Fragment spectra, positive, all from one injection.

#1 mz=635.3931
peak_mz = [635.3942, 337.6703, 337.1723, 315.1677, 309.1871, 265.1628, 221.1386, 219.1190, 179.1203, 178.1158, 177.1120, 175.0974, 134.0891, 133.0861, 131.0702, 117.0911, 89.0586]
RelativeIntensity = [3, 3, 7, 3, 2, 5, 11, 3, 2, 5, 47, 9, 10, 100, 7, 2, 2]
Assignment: [M+H]+ of C28H58O15; best candidate, uncertain: HO-PEG14-OH, OCCOCCOCCOCCOCCOCCOCCOCCOCCOCCOCCOCCOCCOCCO. Class: Organooxygen compounds. It comes off at 224 s.
Peak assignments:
265.1628 C12H25O6+
221.1386 C10H21O5+
175.0974 C8H15O4+
131.0702 C6H11O3+
Structure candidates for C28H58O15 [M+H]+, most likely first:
HO-PEG14-OH, OCCOCCOCCOCCOCCOCCOCCOCCOCCOCCOCCOCCOCCOCCO (0.59)
other (0.41)

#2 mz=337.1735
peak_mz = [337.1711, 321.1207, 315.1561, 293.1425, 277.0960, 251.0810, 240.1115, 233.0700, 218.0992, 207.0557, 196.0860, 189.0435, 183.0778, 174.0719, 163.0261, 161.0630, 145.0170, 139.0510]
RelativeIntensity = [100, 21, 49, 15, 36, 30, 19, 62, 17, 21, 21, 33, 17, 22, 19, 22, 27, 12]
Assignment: Likely calcium adduct ion: CaC17H29O4+. It comes off at 226 s.

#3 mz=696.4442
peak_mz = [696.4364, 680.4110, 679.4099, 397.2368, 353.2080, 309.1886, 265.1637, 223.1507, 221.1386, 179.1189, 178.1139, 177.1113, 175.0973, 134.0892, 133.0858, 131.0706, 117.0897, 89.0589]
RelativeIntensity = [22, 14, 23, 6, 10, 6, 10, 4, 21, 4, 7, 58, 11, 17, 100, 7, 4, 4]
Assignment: [M+NH4]+ of C30H62O16; best candidate, uncertain: HO-PEG15-OH, OCCOCCOCCOCCOCCOCCOCCOCCOCCOCCOCCOCCOCCOCCOCCO. Class: Organooxygen compounds. It comes off at 231 s.
Peak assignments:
696.4364 C30H66NO16+ precursor
680.4110 C29H62NO16+ (loss of CH4)
679.4099 C30H63O16+ (loss of NH3)
353.2080 C23H29O3+
309.1886 C14H29O7+
265.1637 C12H25O6+
221.1386 C10H21O5+
175.0973 C8H15O4+
131.0706 C6H11O3+
117.0897 C6H13O2+
89.0589 C4H9O2+
Structure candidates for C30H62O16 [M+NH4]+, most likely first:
HO-PEG15-OH, OCCOCCOCCOCCOCCOCCOCCOCCOCCOCCOCCOCCOCCOCCOCCO (0.70)
other (0.30)

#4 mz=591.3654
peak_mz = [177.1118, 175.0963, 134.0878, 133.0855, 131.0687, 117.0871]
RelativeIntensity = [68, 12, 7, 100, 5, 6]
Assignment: [M+H]+ of C26H54O14, probably HO-PEG13-OH, OCCOCCOCCOCCOCCOCCOCCOCCOCCOCCOCCOCCOCCO. A better scan would help confirm this. It comes off at 221 s.
Peak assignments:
175.0963 C8H15O4+
131.0687 C6H11O3+
Structure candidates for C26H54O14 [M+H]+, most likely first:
HO-PEG13-OH, OCCOCCOCCOCCOCCOCCOCCOCCOCCOCCOCCOCCOCCO (0.78)
other (0.22)

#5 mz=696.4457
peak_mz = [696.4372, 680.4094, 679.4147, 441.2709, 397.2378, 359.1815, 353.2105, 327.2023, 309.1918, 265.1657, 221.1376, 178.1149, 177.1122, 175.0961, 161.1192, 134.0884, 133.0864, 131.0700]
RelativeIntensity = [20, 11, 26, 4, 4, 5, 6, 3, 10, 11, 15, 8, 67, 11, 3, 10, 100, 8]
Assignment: [M+NH4]+ of C30H62O16; best candidate, uncertain: HO-PEG15-OH, OCCOCCOCCOCCOCCOCCOCCOCCOCCOCCOCCOCCOCCOCCOCCO. Class: Organooxygen compounds. It comes off at 230 s.
Peak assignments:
696.4372 C30H66NO16+ precursor
680.4094 C29H62NO16+ (loss of CH4)
679.4147 C30H63O16+ (loss of NH3)
353.2105 C23H29O3+
309.1918 C14H29O7+
265.1657 C12H25O6+
221.1376 C10H21O5+
175.0961 C8H15O4+
131.0700 C6H11O3+
Structure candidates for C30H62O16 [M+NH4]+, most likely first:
HO-PEG15-OH, OCCOCCOCCOCCOCCOCCOCCOCCOCCOCCOCCOCCOCCOCCOCCO (0.69)
other (0.31)

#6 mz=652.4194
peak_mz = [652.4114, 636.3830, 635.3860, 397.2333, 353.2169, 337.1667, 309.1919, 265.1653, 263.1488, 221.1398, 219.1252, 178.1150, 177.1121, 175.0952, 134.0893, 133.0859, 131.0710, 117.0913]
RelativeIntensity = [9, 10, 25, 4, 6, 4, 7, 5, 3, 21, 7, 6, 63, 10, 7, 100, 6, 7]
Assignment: [M+NH4]+ of C28H58O15, probably HO-PEG14-OH, OCCOCCOCCOCCOCCOCCOCCOCCOCCOCCOCCOCCOCCOCCO. A better scan would help confirm this. It comes off at 225 s.
Peak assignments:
652.4114 C28H62NO15+ precursor
636.3830 C27H58NO15+ (loss of CH4)
635.3860 C28H59O15+ (loss of NH3)
353.2169 C16H33O8+ (*CCOCCOCCOCCOCCOCCOCCOCCO)
337.1667 C18H25O6+
309.1919 C14H29O7+ (*CCOCCOCCOCCOCCOCCOCCO)
265.1653 C12H25O6+ (*CCOCCOCCOCCOCCOCCO)
221.1398 C10H21O5+ (*CCOCCOCCOCCOCCO)
175.0952 C8H15O4+
131.0710 C6H11O3+
117.0913 C6H13O2+
Structure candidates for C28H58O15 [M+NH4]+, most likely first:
HO-PEG14-OH, OCCOCCOCCOCCOCCOCCOCCOCCOCCOCCOCCOCCOCCOCCO (0.80)
other (0.20)

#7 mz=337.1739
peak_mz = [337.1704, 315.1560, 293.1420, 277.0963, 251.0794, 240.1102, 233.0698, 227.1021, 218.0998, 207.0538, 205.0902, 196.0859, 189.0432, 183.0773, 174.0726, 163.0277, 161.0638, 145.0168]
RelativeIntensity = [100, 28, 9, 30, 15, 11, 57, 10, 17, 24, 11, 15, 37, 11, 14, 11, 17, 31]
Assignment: Likely calcium adduct ion: CaC17H29O4+. It comes off at 224 s.

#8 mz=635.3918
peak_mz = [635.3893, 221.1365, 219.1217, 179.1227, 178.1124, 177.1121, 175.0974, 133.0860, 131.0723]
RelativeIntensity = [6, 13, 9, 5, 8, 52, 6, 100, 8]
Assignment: [M+H]+ of C28H58O15; best candidate, uncertain: HO-PEG14-OH, OCCOCCOCCOCCOCCOCCOCCOCCOCCOCCOCCOCCOCCOCCO. Class: Organooxygen compounds. It comes off at 226 s.
Peak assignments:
635.3893 C28H59O15+ precursor
221.1365 C10H21O5+
219.1217 C10H19O5+
175.0974 C8H15O4+
Structure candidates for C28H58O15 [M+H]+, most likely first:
HO-PEG14-OH, OCCOCCOCCOCCOCCOCCOCCOCCOCCOCCOCCOCCOCCOCCO (0.59)
other (0.41)

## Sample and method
Species named by the depositors: Homo sapiens
Acquired on: maXis
Material: child mattress dust
Health: no asthma
Project: Mattress Dust
MassIVE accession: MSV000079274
